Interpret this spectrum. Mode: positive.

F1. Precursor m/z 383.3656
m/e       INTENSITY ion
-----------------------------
383.366   100.0     C28H47+ (precursor)
165.058   83.4
271.120   81.2
277.182   61.6
229.194   55.2      C17H25+
217.195   42.9      C16H25+
121.032   42.0
109.101   39.8      C8H13+
97.101    38.8      C7H13+
183.068   37.7
227.094   37.4
93.000    34.4
71.086    34.2      C5H11+
57.070    32.4      C4H9+
95.086    26.9      C7H11+
123.117   26.1      C9H15+
203.179   25.7      C15H23+
175.148   24.5      C13H19+
287.272   24.3      C21H35+ (C7H12 lost)
83.086    12.7      C6H11+
133.101   12.2      C10H13+
81.070    12.1      C6H9+
111.116   11.9      C8H15+
147.117   11.1      C11H15+
161.132   10.8      C12H17+
149.132   10.7      C11H17+
231.211   10.4      C17H27+
135.116   10.3      C10H15+
Result: Best ion formula, uncertain: C28H47+. Class: Steroids and steroid derivatives. (p = 0.86). Elutes at 19.9 min.
Chance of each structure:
- Campesterol, CC(C)C(C)CCC(C)C1CCC2C3CC=C4CC(O)CCC4(C)C3CCC12C as [M+H-H2O]+ (33%)
- C=C1CCC2(C)C(=CCC3C2CCC2(C)C(C(C)CCCC(C)C)CCC32)C1 as [M+H]+ (6%)
- C=C(C)C(C)CCC(C)C1CCC2=C3CCC4CCCCC4(C)C3CCC21C as [M+H]+ (5%)
- C=C(CCC(C)C1CCC2C3CCC4=CCCCC4(C)C3CCC12C)C(C)C as [M+H]+ (3%)
- other (53%)

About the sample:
Species: Planococcus maritimus
Instrument: Q Exactive Plus
Preparation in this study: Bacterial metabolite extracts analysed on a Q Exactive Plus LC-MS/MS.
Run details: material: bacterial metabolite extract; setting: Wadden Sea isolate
Study: microbeMASST submission MPI Bremen
Tags: Bacteria, Metabolite extract
Accession: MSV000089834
